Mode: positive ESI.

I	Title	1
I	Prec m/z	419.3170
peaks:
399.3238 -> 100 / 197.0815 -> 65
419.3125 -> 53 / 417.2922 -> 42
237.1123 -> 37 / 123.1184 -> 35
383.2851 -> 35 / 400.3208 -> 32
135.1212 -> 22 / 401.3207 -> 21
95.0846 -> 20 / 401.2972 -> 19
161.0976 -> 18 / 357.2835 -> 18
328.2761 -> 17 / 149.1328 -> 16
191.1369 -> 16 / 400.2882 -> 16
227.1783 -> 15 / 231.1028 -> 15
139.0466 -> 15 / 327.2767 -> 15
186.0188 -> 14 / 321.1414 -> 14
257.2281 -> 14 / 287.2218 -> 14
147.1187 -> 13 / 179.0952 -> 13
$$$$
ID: Ion formula C26H43O4+; adduct and structure open. This scan alone may not settle the call. Much of the strong signal is not assigned to this ion. RT 484 s.

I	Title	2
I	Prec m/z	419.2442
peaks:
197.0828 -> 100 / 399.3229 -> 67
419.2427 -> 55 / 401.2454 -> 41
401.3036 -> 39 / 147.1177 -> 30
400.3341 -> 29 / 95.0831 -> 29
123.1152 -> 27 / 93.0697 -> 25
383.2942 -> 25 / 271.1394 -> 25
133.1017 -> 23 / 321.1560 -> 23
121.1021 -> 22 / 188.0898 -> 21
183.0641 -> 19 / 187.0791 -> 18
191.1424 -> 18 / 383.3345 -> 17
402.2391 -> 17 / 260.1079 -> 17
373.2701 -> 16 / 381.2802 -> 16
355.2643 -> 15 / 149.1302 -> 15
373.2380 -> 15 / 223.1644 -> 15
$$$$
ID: Mass differences fit CH2O2 to 373.2380. Ion formula C24H35O6+; adduct and structure open. This scan alone may not settle the call. Much of the strong signal is not assigned to this ion. RT 485 s.

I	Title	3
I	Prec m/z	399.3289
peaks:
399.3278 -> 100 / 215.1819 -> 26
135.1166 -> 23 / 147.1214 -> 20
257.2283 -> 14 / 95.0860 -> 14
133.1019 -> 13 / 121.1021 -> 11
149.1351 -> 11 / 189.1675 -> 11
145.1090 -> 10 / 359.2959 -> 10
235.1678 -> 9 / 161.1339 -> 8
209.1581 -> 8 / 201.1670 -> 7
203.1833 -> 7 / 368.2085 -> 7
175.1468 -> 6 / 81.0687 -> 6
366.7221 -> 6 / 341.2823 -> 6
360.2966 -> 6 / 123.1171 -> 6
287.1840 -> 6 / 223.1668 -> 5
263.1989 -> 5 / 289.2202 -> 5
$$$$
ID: Ion formula C27H43O2+; adduct and structure open. This scan alone may not settle the call. RT 487 s.

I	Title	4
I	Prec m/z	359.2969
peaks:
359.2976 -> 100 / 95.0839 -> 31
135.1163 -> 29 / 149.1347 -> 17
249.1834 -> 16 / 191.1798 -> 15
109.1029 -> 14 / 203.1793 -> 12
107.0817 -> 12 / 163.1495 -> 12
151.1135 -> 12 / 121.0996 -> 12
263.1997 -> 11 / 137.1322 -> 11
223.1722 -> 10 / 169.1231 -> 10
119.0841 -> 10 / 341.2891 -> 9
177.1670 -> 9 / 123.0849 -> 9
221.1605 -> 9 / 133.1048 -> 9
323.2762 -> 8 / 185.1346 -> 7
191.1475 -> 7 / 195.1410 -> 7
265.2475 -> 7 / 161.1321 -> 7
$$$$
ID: Mass differences fit 2 H2O to 323.2762. Ion formula probably C24H39O2+. RT 488 s.

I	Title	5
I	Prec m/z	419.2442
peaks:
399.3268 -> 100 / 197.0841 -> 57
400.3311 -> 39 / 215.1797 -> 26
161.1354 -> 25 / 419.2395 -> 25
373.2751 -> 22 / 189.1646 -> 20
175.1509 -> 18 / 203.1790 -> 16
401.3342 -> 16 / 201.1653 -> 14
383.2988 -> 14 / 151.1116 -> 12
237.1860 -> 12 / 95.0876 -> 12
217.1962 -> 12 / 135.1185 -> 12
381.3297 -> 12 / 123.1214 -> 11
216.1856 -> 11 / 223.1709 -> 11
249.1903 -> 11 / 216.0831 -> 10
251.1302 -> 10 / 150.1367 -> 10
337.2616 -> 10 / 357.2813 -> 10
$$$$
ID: Ion formula probably C24H35O6+. This scan alone may not settle the call. Much of the strong signal is not assigned to this ion. RT 489 s.

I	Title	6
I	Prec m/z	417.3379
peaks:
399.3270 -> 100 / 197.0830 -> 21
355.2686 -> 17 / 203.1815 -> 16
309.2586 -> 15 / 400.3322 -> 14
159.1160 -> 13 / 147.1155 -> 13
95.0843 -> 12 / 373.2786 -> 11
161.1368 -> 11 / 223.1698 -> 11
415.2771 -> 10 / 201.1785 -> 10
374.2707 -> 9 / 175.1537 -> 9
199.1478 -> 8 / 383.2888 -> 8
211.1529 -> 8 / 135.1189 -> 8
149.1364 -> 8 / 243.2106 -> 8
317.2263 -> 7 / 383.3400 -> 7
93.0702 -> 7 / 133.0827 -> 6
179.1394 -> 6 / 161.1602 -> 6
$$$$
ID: Mass differences fit H2O to 399.3270. Ion formula probably C27H45O3+. RT 489 s.

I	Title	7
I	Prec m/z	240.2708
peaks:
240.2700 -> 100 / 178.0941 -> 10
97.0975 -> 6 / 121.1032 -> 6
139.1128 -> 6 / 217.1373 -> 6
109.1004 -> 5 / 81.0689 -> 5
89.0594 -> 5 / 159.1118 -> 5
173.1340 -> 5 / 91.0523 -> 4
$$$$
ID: Ion formula probably C16H34N+. May be an in-source fragment. RT 490 s.

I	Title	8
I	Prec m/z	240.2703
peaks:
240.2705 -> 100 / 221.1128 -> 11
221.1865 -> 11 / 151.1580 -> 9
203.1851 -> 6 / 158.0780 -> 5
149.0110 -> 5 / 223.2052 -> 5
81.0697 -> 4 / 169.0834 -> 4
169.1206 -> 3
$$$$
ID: Ion formula probably C16H34N+. May be an in-source fragment. RT 491 s.

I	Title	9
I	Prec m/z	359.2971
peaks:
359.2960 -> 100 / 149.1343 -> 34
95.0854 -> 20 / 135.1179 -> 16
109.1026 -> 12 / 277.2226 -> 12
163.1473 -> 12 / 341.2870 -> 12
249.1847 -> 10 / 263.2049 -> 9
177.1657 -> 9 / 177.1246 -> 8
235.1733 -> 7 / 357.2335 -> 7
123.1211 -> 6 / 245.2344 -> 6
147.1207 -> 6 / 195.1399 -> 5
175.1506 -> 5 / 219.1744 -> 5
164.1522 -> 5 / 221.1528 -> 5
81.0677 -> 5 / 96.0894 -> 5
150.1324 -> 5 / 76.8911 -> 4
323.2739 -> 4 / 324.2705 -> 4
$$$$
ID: Mass differences fit H2O to 341.2870, 2 H2O to 323.2739. Ion formula probably C24H39O2+. RT 491 s.

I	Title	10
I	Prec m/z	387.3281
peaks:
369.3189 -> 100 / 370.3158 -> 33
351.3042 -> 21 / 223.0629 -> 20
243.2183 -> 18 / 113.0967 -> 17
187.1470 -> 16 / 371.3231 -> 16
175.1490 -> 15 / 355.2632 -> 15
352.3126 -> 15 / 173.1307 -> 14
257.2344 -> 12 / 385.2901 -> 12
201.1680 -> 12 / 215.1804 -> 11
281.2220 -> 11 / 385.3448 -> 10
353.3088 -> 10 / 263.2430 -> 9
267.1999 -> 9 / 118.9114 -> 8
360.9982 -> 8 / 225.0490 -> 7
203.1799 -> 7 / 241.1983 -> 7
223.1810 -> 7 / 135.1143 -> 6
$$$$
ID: Mass differences fit H2O to 369.3189, 2 H2O to 351.3042. Ion formula probably C26H43O2+. This scan alone may not settle the call. RT 498 s.

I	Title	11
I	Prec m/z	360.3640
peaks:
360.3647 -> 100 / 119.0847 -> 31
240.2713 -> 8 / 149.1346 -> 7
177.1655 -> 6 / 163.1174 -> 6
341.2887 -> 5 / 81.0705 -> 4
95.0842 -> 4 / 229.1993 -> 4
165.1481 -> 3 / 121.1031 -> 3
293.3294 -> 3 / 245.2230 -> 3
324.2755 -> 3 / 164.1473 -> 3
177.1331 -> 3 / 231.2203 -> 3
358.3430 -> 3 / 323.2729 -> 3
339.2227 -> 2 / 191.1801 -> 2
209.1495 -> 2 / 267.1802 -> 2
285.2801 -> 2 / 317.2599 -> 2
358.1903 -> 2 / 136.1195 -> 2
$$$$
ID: Ion formula probably C25H46N+. This scan alone may not settle the call. RT 500 s.

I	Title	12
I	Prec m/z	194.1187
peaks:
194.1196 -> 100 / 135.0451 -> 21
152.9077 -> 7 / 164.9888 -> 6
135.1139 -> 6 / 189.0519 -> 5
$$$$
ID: Mass differences fit C3H9N to 135.0451. Ion formula C11H16NO2+; adduct and structure open. This scan alone may not settle the call. RT 500 s.

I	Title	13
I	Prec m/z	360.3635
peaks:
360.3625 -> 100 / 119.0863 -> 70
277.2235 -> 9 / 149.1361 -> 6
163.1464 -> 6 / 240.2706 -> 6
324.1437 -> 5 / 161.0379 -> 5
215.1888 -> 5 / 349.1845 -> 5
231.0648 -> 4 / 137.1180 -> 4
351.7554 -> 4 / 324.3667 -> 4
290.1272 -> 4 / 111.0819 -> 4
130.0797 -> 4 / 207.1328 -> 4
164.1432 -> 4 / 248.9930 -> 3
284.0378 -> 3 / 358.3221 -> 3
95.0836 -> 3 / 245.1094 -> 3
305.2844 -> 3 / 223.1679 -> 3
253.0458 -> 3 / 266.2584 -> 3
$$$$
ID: Ion formula probably C25H46N+. RT 504 s.

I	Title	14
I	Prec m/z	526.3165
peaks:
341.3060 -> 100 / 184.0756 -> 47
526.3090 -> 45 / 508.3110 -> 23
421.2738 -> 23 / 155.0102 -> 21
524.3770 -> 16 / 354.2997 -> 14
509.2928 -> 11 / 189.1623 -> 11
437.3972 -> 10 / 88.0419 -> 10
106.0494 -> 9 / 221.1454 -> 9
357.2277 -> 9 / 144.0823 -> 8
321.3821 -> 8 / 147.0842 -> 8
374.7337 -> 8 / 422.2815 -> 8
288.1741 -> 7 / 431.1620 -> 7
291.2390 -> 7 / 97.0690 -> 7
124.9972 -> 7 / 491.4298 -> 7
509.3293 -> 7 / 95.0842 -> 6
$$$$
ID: Mass differences fit NH3 to 509.2928. Peaks explained: 341.3060 C21H41O3+, 184.0756 C12H10NO+. A weak lead: LPS 18:0, C24H48NO9P, [M+H]+. RT 504 s.

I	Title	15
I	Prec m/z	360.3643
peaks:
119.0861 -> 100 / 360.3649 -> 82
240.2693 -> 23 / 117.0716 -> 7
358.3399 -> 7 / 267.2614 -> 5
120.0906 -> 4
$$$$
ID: Ion formula probably C25H46N+. This scan alone may not settle the call. RT 505 s.

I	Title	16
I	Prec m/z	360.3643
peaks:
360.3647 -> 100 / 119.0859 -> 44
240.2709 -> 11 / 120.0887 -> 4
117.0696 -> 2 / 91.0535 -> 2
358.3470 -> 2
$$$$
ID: [M]+ of C25H46N; a weak lead is (4-ethylphenyl)methyl-dimethyl-tetradecylazanium, CCCCCCCCCCCCCC[N+](C)(C)Cc1ccc(CC)cc1 or something close to it. Likely class: Benzene and substituted derivatives. RT 506 s.
Candidates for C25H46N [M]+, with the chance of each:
(4-ethylphenyl)methyl-dimethyl-tetradecylazanium, CCCCCCCCCCCCCC[N+](C)(C)Cc1ccc(CC)cc1, p=0.59
not listed, p=0.41

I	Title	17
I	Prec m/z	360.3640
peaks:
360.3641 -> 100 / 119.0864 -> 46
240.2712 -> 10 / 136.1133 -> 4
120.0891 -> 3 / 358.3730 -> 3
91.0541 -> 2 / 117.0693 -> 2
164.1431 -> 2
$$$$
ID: [M]+ of C25H46N; a weak lead is (4-ethylphenyl)methyl-dimethyl-tetradecylazanium, CCCCCCCCCCCCCC[N+](C)(C)Cc1ccc(CC)cc1 or something close to it. Likely class: Benzene and substituted derivatives. This scan alone may not settle the call. RT 508 s.
Candidates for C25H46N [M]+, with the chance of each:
(4-ethylphenyl)methyl-dimethyl-tetradecylazanium, CCCCCCCCCCCCCC[N+](C)(C)Cc1ccc(CC)cc1, p=0.56
not listed, p=0.44

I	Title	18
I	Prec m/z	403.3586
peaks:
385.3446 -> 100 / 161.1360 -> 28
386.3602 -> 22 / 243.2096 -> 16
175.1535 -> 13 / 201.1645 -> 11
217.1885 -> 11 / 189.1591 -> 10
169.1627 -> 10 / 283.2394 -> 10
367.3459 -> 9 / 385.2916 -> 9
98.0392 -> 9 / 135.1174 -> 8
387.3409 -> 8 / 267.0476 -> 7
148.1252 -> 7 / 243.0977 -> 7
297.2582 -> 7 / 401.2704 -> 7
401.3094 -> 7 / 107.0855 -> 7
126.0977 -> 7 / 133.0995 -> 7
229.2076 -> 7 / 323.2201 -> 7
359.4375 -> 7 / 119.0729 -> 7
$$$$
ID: Ion formula probably C27H47O2+. RT 510 s.
Candidates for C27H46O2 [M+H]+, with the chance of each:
25-Hydroxycholesterol, CC(CCCC(C)(C)O)C1CCC2C3CC=C4CC(O)CCC4(C)C3CCC12C, p=0.26
22R-hydroxycholesterol (LMST01010086), CC(C)CCC(O)C(C)C1CCC2C3CC=C4CC(O)CCC4(C)C3CCC12C, p=0.18
cholest-5-ene-3beta,24-diol, CC(C)C(O)CCC(C)C1CCC2C3CC=C4CC(O)CCC4(C)C3CCC12C, p=0.17
20S-Hydroxycholesterol, CC(C)CCCC(C)(O)C1CCC2C3CC=C4CC(O)CCC4(C)C3CCC21C, p=0.05
not listed, p=0.34

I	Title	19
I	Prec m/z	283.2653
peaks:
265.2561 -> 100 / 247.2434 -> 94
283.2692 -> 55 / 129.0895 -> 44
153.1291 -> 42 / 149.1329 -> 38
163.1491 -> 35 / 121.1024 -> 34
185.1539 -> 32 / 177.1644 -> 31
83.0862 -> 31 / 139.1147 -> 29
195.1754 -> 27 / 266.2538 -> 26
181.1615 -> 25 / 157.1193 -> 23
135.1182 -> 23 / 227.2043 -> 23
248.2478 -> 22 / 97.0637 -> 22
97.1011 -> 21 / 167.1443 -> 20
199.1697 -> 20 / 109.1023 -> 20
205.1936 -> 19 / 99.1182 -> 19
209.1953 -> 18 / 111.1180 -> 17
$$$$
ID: Mass differences fit H2O to 265.2561, 2 H2O to 247.2434, C4H8 to 227.2043. By mass alone: 167.1443 C11H19O+, 111.1180 C8H15+, 109.1023 C8H13+, 99.1182 C7H15+, 97.1011 C7H13+, 83.0862 C6H11+. RT 511 s.

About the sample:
Organism or sample type: Mus musculus
Instrument: maXis
Preparation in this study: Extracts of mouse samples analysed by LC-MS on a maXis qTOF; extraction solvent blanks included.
Run details: model: MUP-uPA
Title: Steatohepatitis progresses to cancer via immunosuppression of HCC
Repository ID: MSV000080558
